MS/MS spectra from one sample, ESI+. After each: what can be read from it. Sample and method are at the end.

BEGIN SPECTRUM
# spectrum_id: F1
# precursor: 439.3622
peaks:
- 119.0849	6 (C9H11+)
- 123.1168	5 (C9H15+)
- 137.1338	6 (C10H17+)
- 149.0988	7
- 233.1937	5 (C16H25O+)
- 287.2387	5 (C20H31O+)
- 301.2232	9
- 439.3619	100 (precursor)
END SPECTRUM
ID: Ion C30H47O2+, likely [M+H]+ of C30H46O2; structure open. It comes off at 9.2 min.

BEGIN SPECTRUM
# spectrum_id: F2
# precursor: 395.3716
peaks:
- 81.0726	18
- 95.0876	21 (C7H11+)
- 97.1038	11
- 105.0716	19 (C8H9+)
- 107.0867	16 (C8H11+)
- 109.1034	15 (C8H13+)
- 119.0869	12 (C9H11+)
- 123.1184	13 (C9H15+)
- 131.0867	26 (C10H11+)
- 133.1024	38 (C10H13+)
- 143.0862	12 (C11H11+)
- 145.1027	100 (C11H13+)
- 146.1064	12
- 147.1176	40 (C11H15+)
- 157.1014	17 (C12H13+)
- 159.1187	78 (C12H15+)
- 161.1330	13 (C12H17+)
- 173.1333	24 (C13H17+)
- 199.1511	21 (C15H19+)
- 227.1792	12 (C17H23+)
- 255.2144	12 (C19H27+)
- 395.3727	78 (precursor)
END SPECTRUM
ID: Ion C29H47+, likely [M+H-2H2O]+ of C29H50O2; structure open. Class: Steroids and steroid derivatives. It comes off at 9.2 min.

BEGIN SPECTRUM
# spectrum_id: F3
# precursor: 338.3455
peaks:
- 81.0709	45 (C6H9+)
- 83.0872	100 (C6H11+)
- 93.0706	38 (C7H9+)
- 95.0870	62 (C7H11+)
- 97.0659	41 (C6H9O+)
- 97.1030	90 (C7H13+)
- 100.0766	53 (C5H10NO+)
- 107.0874	52 (C8H11+)
- 109.1026	47 (C8H13+)
- 111.0826	49 (C7H11O+)
- 111.1181	41 (C8H15+)
- 114.0928	72 (C6H12NO+)
- 121.1017	82 (C9H13+)
- 125.0980	37 (C8H13O+)
- 128.1086	45 (C7H14NO+)
- 135.1185	82 (C10H15+)
- 139.1140	39 (C9H15O+)
- 142.1239	41 (C8H16NO+)
- 149.1337	64 (C11H17+)
- 163.1490	38 (C12H19+)
- 303.3082	37 (C22H39+ loss of H2O + NH3)
- 338.3455	92 (precursor)
END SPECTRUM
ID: A weak lead: FA 22:1 amide, C22H43NO, [M+H]+. It comes off at 9.2 min.

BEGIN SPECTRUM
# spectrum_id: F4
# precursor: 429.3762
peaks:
- 95.0878	7 (C7H11+)
- 109.1017	4 (C8H13+)
- 121.1035	3 (C9H13+)
- 135.1188	6 (C10H15+)
- 137.1344	4 (C10H17+)
- 145.1030	5 (C11H13+)
- 147.1186	5 (C11H15+)
- 157.1027	7 (C12H13+)
- 159.1190	7 (C12H15+)
- 161.1360	4
- 163.1159	4
- 163.1485	4 (C12H19+)
- 171.1172	4 (C13H15+)
- 175.1137	17 (C12H15O+)
- 177.1285	4 (C12H17O+)
- 189.1266	4 (C13H17O+)
- 229.1607	4 (C16H21O+)
- 253.1971	5
- 393.3557	10 (C29H45+ loss of 2 H2O)
- 411.3669	28 (C29H47O+ loss of H2O)
- 412.3718	6
- 429.3774	100 (precursor)
END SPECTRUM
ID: Tentatively CCC(CCC(C)C1CCC2C3C(=O)C=C4CC(O)CCC4(C)C3CCC12C)C(C)C or a related isomer (C29H48O2, [M+H]+). It comes off at 9.4 min.
Candidates for C29H48O2 [M+H]+, with the chance of each: CCC(CCC(C)C1CCC2C3C(=O)C=C4CC(O)CCC4(C)C3CCC12C)C(C)C: 0.24; 6alpha-hydroxystigmast-4-en-3-one, CCC(CCC(C)C1CCC2C3CC(O)C4=CC(=O)CCC4(C)C3CCC12C)C(C)C: 0.10; CCC(CCC(C)C1CCC2C3C(C=O)=C4CC(O)CCC4(C)C3CCC12C)C(C)C: 0.05; none of these: 0.61

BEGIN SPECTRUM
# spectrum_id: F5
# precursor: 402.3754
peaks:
- 105.0726	5
- 115.9643	11
- 132.0794	12
- 133.0852	9
- 149.0522	5
- 150.0923	94 (C9H12NO+)
- 151.0959	7
- 399.3130	15
- 400.3163	18
- 402.3760	100 (precursor)
END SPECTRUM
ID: Best ion formula, uncertain: C27H48NO+. A better scan would help confirm this. It comes off at 10.0 min.
Candidates for C27H47NO [M+H]+, with the chance of each: N-octadecyl-3-phenylpropanamide, CCCCCCCCCCCCCCCCCCNC(=O)CCc1ccccc1: 0.11; CCCCCCCCCCCCCCCCCCNC(=O)c1ccc(CC)cc1 (in silico): 0.07; none of these: 0.82

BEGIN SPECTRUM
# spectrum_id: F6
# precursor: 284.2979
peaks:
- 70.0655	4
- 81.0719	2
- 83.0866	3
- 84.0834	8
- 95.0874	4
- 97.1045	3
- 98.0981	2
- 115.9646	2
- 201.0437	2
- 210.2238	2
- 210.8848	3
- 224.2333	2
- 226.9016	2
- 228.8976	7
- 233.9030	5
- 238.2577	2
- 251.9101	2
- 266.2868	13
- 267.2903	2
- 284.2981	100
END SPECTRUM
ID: Ion C18H38NO+, likely [M+H]+ of C18H37NO; structure open. It comes off at 9.3 min.

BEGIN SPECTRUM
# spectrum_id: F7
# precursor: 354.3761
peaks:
- 83.0877	3 (C6H11+)
- 88.0777	8 (C4H10NO+)
- 102.0935	5 (C5H12NO+)
- 135.1172	4 (C10H15+)
- 352.1851	3
- 354.3747	100 (precursor)
END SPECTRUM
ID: Tentatively N-undecyldodecanamide, CCCCCCCCCCCNC(=O)CCCCCCCCCCC or a related isomer (C23H47NO, [M+H]+). Class: Fatty Acyls. A better scan would help confirm this. It comes off at 10.1 min.

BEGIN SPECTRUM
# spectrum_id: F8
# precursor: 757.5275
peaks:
- 99.0823	1 (C6H11O+)
- 117.0923	3 (C6H13O2+)
- 157.1048	2
- 175.1354	3
- 184.0751	3
- 186.1250	2 (C11H17NNa+)
- 233.1768	2
- 313.2024	1
- 331.2123	1
- 371.2387	1
- 389.2575	4
- 445.2767	1
- 447.2942	4
- 448.2966	1
- 505.3368	3
- 563.3832	4
- 621.4259	3
- 679.4642	3
- 737.5051	1
- 738.5264	1
- 755.5708	2
- 757.5269	100 (precursor)
END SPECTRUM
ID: Best ion formula, uncertain: C42H75N2NaO6P+. Another ion of the same compound would help confirm this. It comes off at 9.5 min.

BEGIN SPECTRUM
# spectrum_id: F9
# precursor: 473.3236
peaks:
- 149.0611	5
- 249.0701	20
- 305.1337	58 (C17H22O3P+)
- 306.1356	13
- 361.1958	100 (C21H30O3P+)
- 362.2013	26
- 417.2598	24 (C25H38O3P+ loss of C4H8)
- 418.2615	5
- 473.3219	6 (precursor)
END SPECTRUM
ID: Ion C29H46O3P+, likely [M+H]+ of C29H45O3P; structure open. Class: Benzene and substituted derivatives. A better scan would help confirm this. It comes off at 9.3 min.
Candidates for C29H45O3P [M+H]+, with the chance of each: CC(C)(C)c1ccc(OP(C)(=O)Oc2ccc(C(C)(C)C)cc2C(C)(C)C)c(C(C)(C)C)c1: 0.20; bis(2,4-ditert-butylphenyl) methyl phosphite, COP(Oc1ccc(C(C)(C)C)cc1C(C)(C)C)Oc1ccc(C(C)(C)C)cc1C(C)(C)C: 0.11; Cc1cc(C(C)(C)C)c(OP(O)Oc2ccc(C(C)(C)C)cc2C(C)(C)C)c(C(C)(C)C)c1: 0.09; none of these: 0.60

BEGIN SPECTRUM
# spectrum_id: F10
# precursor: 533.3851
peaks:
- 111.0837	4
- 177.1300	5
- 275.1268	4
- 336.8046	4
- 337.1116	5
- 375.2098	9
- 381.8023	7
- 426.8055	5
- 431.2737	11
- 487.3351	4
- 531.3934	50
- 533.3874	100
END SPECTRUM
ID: Best ion formula, uncertain: C30H54NaO6+. Another ion of the same compound would help confirm this. It comes off at 9.5 min.

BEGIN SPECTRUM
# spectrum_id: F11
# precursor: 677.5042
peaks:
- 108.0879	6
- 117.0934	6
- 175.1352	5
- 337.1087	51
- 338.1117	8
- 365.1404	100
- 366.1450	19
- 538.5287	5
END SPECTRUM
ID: Best ion formula, uncertain: C37H70N2NaO7+. A better scan would help confirm this. It comes off at 9.1 min.

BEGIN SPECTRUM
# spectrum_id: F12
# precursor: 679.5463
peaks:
- 312.2939	10 (C19H38NO2+)
- 337.1078	35
- 338.1116	7
- 365.1404	76
- 366.1435	20
- 520.5120	5 (C34H66NO2+)
- 538.5255	100 (C34H68NO3+)
- 539.5290	42
- 540.5306	5
END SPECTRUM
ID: Ion C36H76N2O7P+, likely [M+H]+ of C36H75N2O7P; structure open. A better scan would help confirm this. It comes off at 9.1 min.

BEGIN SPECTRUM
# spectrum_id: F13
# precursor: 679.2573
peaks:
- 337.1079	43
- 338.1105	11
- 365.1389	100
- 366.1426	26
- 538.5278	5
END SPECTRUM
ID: Ranked ion formulas (unconfirmed): C40H39O10+, score 0.14. It comes off at 9.7 min.

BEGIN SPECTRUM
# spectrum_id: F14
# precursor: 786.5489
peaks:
- 99.0811	2 (C6H11O+)
- 117.0925	5 (C6H13O2+)
- 157.1057	2
- 157.1250	2 (C9H17O2+)
- 175.1332	3 (C9H19O3+)
- 184.0766	3 (C12H10NO+)
- 186.1240	3
- 215.1451	2 (C15H19O+)
- 233.1761	2 (C12H25O4+)
- 337.1075	5
- 365.1414	2
- 389.2530	5
- 447.2948	5
- 471.3114	6
- 505.3392	4
- 563.3799	3
- 564.3871	2
- 621.4238	4
- 679.4596	3
- 737.5039	2
- 783.6031	2
- 786.5486	100 (precursor)
END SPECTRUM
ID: Best ion formula, uncertain: C44H78NNaO7P+. Another ion of the same compound would help confirm this. It comes off at 9.6 min.

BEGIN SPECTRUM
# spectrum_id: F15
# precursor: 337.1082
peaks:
- 69.0711	6 (C5H9+)
- 70.0751	3
- 79.0553	3 (C6H7+)
- 81.0720	7 (C6H9+)
- 83.0868	4 (C6H11+)
- 86.0642	5
- 95.0855	4
- 97.0652	4 (C6H9O+)
- 97.1023	7 (C7H13+)
- 100.0772	7
- 107.0866	3 (C8H11+)
- 109.1020	4 (C8H13+)
- 111.0814	3 (C7H11O+)
- 114.0927	3
- 135.1176	7 (C10H15+)
- 144.1389	4
- 149.1341	5
- 177.1680	3
- 303.3058	4
- 321.3236	4
- 335.1843	5
- 337.1085	100 (precursor)
END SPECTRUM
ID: Best ion formula, uncertain: C18H18NaO5+. A better scan would help confirm this. It comes off at 9.3 min.

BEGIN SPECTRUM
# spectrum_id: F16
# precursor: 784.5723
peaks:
- 108.0869	28
- 115.0769	36 (C6H11O2+)
- 117.0918	100 (C6H13O2+)
- 157.1039	55
- 157.1216	35 (C9H17O2+)
- 175.1337	98 (C9H19O3+)
- 184.0743	64 (C5H15NO4P+)
- 186.1264	34
- 215.1494	39 (C12H23OS+)
- 233.1759	50
- 313.2009	26
- 331.2098	38
- 389.2526	67
- 447.2969	85 (C27H43O3S+)
- 505.3366	96
- 561.3738	27 (C30H58O5PS+)
- 563.3803	69
- 621.4213	58
- 677.4451	27
- 679.4667	46
- 680.4688	25
- 737.5048	29
END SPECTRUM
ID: Tentatively arachidonoyl monothiophosphatidylcholine, CCCCCC=CCC=CCC=CCC=CCCCC(=O)SC(COCCCCCCCCCCCCCCCC)COP(=O)(O)OCC[N+](C)(C)C or a related isomer (C44H83NO6PS, [M]+). A better scan would help confirm this. It comes off at 9.7 min.
Candidates for C44H83NO6PS [M]+, with the chance of each: arachidonoyl monothiophosphatidylcholine, CCCCCC=CCC=CCC=CCC=CCCCC(=O)SC(COCCCCCCCCCCCCCCCC)COP(=O)(O)OCC[N+](C)(C)C: 0.52; none of these: 0.48

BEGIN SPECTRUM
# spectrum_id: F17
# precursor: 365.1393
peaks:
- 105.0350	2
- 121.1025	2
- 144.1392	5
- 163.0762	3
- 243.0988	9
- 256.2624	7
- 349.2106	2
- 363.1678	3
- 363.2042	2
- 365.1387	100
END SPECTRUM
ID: Best ion formula, uncertain: C20H22NaO5+. A better scan would help confirm this. It comes off at 9.8 min.

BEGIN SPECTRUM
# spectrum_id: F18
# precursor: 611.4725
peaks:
- 405.3523	4 (C30H45+)
- 423.3657	100 (C30H47O+)
- 424.3691	35
- 425.3706	4
- 609.3452	17
END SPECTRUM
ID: Ion C39H63O5+, likely [M+H]+ of C39H62O5; structure open. It comes off at 9.7 min.

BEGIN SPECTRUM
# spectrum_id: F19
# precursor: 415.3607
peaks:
- 95.0872	9 (C7H11+)
- 105.0714	4 (C8H9+)
- 109.1050	5
- 123.1186	6 (C9H15+)
- 135.0806	4 (C9H11O+)
- 135.1193	6 (C10H15+)
- 145.1017	6 (C11H13+)
- 147.1177	6 (C11H15+)
- 149.1335	4 (C11H17+)
- 157.1054	5
- 159.1180	6 (C12H15+)
- 163.1119	6 (C11H15O+)
- 171.1191	4 (C13H15+)
- 173.1353	5 (C13H17+)
- 175.1143	14 (C12H15O+)
- 197.1351	5 (C15H17+)
- 201.1311	5
- 317.2873	5 (C22H37O+ loss of C6H10O)
- 379.3382	11 (C28H43+ loss of 2 H2O)
- 397.3480	18 (C28H45O+ loss of H2O)
- 398.3535	6
- 415.3626	100 (precursor)
END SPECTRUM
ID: Ion C28H47O2+, likely [M+H]+ of C28H46O2; structure open. A better scan would help confirm this. It comes off at 9.2 min.
Candidates for C28H46O2 [M+H]+, with the chance of each: CC(C)C(C)CCC(C)C1CCC2C3C(C=O)=C4CC(O)CCC4(C)C3CCC12C: 0.16; CCC(CCCC1CCC2C3C(=O)C=C4CC(O)CCC4(C)C3CCC12C)C(C)C: 0.09; CC(CCCC(C)(C)C)C1CCC2C3C(=O)C=C4CC(O)CCC4(C)C3CCC12C: 0.07; 7-Ketocampesterol, CC(C)C(C)CCC(C)C1CCC2C3C(=O)C=C4CC(O)CCC4(C)C3CCC12C: 0.06; C=C1C(O)CC(=CC=C2CCCC3(C)C2CCC3C(C)CCCC(C)(C)C)CC1O: 0.04; none of these: 0.58

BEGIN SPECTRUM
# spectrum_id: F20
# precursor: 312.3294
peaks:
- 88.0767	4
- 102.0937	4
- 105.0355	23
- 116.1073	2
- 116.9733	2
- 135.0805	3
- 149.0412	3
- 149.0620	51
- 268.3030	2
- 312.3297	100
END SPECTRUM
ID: Ion formula C20H42NO+; adduct and structure open. A better scan would help confirm this. It comes off at 9.1 min.

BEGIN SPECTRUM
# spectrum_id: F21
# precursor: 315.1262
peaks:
- 105.0349	37 (C7H5O+)
- 149.0613	100 (C9H9O2+)
- 150.0645	12
END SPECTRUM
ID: [M+H]+ of C18H18O5; probably Diethylene glycol dibenzoate, O=C(OCCOCCOC(=O)c1ccccc1)c1ccccc1 or a near isomer. It comes off at 9.6 min.
Candidates for C18H18O5 [M+H]+, with the chance of each: Diethylene glycol dibenzoate, O=C(OCCOCCOC(=O)c1ccccc1)c1ccccc1: 0.45; none of these: 0.55

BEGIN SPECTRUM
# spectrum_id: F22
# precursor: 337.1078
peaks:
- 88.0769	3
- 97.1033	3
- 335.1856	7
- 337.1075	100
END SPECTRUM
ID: Best ion formula, uncertain: C18H18NaO5+. A better scan would help confirm this. It comes off at 9.8 min.

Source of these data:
Organism or sample type: Homo sapiens
Mass spectrometer: maXis
Preparation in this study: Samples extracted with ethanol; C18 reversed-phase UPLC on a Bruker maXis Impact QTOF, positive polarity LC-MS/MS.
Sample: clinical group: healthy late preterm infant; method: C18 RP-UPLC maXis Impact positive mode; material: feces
